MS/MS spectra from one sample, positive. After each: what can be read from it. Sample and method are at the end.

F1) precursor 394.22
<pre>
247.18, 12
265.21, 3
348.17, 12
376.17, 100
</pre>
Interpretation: Ion formula probably C21H32NO6+. This spectrum alone may not be enough to confirm it. Observed at 1572 s. CE 35.

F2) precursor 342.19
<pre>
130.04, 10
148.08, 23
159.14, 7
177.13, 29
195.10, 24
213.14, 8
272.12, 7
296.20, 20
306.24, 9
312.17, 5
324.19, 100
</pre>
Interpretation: Ion formula probably C17H28NO6+. This spectrum alone may not be enough to confirm it. Observed at 1576 s. CE 35.

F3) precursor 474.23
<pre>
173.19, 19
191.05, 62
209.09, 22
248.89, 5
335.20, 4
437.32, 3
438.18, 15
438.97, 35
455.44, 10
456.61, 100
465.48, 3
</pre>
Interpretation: Ion formula probably C22H36NO10+. This spectrum alone may not be enough to confirm it. Observed at 1576 s. CE 35.

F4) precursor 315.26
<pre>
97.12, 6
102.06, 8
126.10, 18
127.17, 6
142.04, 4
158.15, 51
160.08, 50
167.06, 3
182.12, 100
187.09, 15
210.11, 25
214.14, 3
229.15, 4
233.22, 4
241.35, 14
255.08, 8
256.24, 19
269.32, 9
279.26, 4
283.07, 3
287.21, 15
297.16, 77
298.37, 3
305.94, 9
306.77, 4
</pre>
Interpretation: Ion formula probably C17H35N2O3+. This spectrum alone may not be enough to confirm it. Observed at 1649 s. CE 35.

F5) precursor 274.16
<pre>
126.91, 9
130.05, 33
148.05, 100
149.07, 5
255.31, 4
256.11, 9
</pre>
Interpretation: Ion formula probably C13H24NO5+. This spectrum alone may not be enough to confirm it. Confidence 0.56. Observed at 1680 s. CE 35.

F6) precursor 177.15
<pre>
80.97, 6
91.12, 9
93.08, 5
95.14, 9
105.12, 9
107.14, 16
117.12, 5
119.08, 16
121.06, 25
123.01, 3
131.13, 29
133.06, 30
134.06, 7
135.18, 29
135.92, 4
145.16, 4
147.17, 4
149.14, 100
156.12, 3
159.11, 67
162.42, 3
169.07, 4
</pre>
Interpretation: Ion formula probably C9H21O3+. This spectrum alone may not be enough to confirm it. Observed at 1731 s. CE 35.

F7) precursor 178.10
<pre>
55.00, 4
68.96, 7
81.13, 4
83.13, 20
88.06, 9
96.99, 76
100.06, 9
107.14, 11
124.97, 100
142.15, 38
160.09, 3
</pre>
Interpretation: Ion formula probably C8H17ClNO+. This spectrum alone may not be enough to confirm it. Observed at 1861 s. CE 35.

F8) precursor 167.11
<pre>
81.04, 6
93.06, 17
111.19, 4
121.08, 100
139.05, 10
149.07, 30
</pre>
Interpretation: Ion formula probably C10H15O2+. This spectrum alone may not be enough to confirm it. Observed at 1870 s. CE 35.

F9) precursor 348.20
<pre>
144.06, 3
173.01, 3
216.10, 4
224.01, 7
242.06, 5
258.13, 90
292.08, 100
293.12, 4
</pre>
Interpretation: Ion formula probably C16H30NO7+. This spectrum alone may not be enough to confirm it. Observed at 1885 s. CE 35.

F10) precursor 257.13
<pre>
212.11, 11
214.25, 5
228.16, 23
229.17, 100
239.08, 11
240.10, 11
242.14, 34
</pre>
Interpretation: Ion formula probably C15H17N2O2+. This spectrum alone may not be enough to confirm it. Observed at 1948 s. CE 35.

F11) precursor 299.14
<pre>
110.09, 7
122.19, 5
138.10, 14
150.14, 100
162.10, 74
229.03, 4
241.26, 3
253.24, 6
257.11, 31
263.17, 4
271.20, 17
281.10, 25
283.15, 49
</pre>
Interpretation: Ion formula probably C17H19N2O3+. This spectrum alone may not be enough to confirm it. Observed at 1950 s. CE 35.

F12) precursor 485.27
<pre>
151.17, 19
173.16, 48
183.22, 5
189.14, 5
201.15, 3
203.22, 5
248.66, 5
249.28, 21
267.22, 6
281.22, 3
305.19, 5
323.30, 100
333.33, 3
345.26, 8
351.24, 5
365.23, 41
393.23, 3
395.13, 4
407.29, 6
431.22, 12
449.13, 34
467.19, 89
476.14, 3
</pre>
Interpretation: Ion formula probably C24H38N4NaO5+. This spectrum alone may not be enough to confirm it. Observed at 1953 s. CE 35.

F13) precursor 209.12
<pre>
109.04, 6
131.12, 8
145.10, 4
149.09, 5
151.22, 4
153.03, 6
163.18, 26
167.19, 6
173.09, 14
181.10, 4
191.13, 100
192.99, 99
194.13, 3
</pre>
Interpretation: Ion formula probably C12H17O3+. This spectrum alone may not be enough to confirm it. Observed at 1955 s. CE 35.

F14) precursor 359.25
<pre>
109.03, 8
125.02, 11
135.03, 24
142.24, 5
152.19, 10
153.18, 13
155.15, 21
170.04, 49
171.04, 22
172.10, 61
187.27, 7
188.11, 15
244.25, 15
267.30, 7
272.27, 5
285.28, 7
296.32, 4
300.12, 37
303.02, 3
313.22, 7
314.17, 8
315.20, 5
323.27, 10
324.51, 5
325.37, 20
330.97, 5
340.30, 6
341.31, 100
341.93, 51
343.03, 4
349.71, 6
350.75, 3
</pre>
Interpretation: Ion formula probably C18H35N2O5+. This spectrum alone may not be enough to confirm it. Observed at 1957 s. CE 35.

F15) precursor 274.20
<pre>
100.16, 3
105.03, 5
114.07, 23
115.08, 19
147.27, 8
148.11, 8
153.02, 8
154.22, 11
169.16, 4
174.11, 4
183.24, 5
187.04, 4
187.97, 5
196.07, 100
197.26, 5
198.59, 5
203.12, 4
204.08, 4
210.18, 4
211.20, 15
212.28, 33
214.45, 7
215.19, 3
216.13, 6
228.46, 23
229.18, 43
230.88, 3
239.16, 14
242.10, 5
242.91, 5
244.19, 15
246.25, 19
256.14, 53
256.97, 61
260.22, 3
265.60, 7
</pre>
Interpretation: Ion formula probably C14H28NO4+. This spectrum alone may not be enough to confirm it. Observed at 1958 s. CE 35.

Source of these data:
Listed for the study as a whole: Physcomitrium patens, blank sample
Mass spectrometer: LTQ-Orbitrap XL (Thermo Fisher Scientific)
Sample: treatment: control; tissue: gametophore; strain: Gransden
Study: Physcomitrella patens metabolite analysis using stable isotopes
